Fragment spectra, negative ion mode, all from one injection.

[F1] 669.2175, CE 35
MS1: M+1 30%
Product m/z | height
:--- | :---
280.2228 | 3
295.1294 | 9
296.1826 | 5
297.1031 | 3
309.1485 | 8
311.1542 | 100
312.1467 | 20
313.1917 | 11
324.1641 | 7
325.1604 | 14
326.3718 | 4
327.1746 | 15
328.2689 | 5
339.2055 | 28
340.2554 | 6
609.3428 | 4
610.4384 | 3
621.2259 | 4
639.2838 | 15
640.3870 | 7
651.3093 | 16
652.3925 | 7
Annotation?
Ion formula C34H37O14-; adduct and structure open. This scan alone may not settle the call. Much of the strong signal is not assigned to this ion. RT = 50.8 min

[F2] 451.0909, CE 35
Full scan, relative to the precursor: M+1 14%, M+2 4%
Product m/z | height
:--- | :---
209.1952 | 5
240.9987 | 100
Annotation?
Tentative composition C17H23O12S-. This scan alone may not settle the call. RT = 50.5 min

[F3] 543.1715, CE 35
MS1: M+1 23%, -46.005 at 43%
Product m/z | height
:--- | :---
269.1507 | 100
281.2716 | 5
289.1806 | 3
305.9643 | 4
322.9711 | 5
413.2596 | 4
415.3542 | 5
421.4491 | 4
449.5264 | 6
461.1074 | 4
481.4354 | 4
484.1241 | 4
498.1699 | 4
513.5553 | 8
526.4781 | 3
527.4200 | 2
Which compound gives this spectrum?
Tentative composition C24H31O14-. Another ion of the same compound would help confirm this. Much of the strong signal is not assigned to this ion. RT = 50.8 min

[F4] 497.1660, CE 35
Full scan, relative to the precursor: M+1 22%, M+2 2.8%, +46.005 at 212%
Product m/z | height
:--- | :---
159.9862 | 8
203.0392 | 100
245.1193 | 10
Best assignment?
Ion formula C23H29O12-; adduct and structure open. This scan alone may not settle the call. RT = 50.7 min

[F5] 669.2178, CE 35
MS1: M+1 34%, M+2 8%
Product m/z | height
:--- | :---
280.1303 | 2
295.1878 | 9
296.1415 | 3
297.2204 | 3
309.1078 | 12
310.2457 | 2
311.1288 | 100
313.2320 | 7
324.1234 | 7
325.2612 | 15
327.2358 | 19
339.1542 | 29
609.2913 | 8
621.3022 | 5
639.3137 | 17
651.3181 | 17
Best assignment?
Ion formula C34H37O14-; adduct and structure open. This scan alone may not settle the call. RT = 50.7 min

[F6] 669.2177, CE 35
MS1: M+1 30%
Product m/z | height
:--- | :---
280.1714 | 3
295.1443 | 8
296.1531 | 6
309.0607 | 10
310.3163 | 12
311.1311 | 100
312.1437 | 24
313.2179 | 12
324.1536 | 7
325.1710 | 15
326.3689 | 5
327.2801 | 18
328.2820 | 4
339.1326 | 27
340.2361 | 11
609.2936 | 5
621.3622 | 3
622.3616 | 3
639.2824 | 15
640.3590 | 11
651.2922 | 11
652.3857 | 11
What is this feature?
Ion formula C34H37O14-; adduct and structure open. This scan alone may not settle the call. RT = 50.7 min

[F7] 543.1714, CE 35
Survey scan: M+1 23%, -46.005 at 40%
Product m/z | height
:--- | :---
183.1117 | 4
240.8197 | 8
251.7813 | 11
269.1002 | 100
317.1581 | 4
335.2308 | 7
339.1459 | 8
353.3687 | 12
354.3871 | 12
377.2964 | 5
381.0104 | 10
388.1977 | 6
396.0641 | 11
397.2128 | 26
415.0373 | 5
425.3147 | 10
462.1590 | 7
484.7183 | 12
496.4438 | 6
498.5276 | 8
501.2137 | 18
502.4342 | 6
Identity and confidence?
Tentative composition C24H31O14-. Another ion of the same compound would help confirm this. Much of the strong signal is not assigned to this ion. RT = 50.7 min

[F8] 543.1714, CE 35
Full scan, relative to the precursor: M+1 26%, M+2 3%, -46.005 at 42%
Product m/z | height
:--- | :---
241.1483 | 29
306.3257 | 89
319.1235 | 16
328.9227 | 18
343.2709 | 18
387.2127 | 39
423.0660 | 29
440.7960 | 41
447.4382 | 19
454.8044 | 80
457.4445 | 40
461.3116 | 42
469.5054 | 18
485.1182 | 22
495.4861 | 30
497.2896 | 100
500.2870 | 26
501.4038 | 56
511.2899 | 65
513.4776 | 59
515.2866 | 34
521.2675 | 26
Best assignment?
Tentative composition C24H31O14-. Much of the strong signal is not assigned to this ion. RT = 50.6 min

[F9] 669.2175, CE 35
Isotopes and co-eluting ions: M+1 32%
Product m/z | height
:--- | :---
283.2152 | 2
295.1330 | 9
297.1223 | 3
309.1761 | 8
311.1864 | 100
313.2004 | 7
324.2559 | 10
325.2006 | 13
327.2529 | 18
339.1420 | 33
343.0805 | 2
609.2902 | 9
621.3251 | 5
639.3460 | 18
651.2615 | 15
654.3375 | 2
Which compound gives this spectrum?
Likely formula C34H38O14 ([M-H]-, ion C34H37O14-). This scan alone may not settle the call. RT = 50.8 min

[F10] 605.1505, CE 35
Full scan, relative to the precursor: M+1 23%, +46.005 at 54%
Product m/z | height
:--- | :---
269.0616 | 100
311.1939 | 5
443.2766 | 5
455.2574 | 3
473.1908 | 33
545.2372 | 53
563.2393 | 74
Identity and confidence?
Tentative composition C28H29O15-. Much of the strong signal is not assigned to this ion. RT = 50.5 min

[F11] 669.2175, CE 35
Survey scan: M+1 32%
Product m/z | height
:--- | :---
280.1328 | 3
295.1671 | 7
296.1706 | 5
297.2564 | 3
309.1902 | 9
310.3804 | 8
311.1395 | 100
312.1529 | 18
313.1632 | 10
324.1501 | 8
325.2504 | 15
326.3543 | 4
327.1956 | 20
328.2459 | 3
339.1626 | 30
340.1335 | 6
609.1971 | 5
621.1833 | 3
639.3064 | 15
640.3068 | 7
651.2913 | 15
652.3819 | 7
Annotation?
Ion formula C34H37O14-; adduct and structure open. This scan alone may not settle the call. Much of the strong signal is not assigned to this ion. RT = 50.8 min

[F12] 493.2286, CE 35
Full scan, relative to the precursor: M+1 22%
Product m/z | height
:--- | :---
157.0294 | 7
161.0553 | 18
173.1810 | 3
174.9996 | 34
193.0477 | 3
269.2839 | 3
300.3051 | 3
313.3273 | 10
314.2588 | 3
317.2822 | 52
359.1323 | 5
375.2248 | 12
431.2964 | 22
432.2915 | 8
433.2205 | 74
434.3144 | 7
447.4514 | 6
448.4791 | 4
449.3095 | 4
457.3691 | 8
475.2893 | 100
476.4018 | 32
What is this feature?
Ion formula C22H37O12-; adduct and structure open. This scan alone may not settle the call. Much of the strong signal is not assigned to this ion. RT = 50.5 min

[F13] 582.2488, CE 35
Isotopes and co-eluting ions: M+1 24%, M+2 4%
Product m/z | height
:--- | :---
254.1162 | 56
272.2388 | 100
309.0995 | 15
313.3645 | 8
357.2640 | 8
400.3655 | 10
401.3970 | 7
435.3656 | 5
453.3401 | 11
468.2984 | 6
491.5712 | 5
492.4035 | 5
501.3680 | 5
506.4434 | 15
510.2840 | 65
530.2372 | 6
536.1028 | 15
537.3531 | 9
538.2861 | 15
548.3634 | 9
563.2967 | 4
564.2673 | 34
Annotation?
Ranked ion formulas (unconfirmed): C27H40N3O9S-, score 0.09. RT = 50.5 min

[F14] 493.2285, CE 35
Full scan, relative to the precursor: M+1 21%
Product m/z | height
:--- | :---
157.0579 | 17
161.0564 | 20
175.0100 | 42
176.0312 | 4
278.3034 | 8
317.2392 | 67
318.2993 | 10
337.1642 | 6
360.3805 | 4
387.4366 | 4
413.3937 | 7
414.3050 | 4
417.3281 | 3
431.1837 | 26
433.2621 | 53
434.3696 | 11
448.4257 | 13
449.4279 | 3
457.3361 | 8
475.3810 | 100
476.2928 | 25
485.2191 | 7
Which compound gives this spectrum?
Ion formula C22H37O12-; adduct and structure open. This scan alone may not settle the call. Much of the strong signal is not assigned to this ion. RT = 50.5 min

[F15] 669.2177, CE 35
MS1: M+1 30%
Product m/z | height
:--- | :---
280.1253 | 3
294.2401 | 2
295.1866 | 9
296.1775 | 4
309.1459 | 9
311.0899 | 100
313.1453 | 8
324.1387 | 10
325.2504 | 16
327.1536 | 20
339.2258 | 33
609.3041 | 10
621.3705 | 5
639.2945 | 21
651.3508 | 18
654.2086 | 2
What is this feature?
Ion formula C34H37O14-; adduct and structure open. This scan alone may not settle the call. Much of the strong signal is not assigned to this ion. RT = 50.7 min

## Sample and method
Listed for the study as a whole: Petroselinum crispum, blank sample
Instrument: LTQ-FT (Thermo Fisher Scientific)
Sample: treatment: cultivation shelf grown; organism: Petroselinum crispum; tissue: root; cultivar: Paramount
Data set: LC-MS analysis of parsley
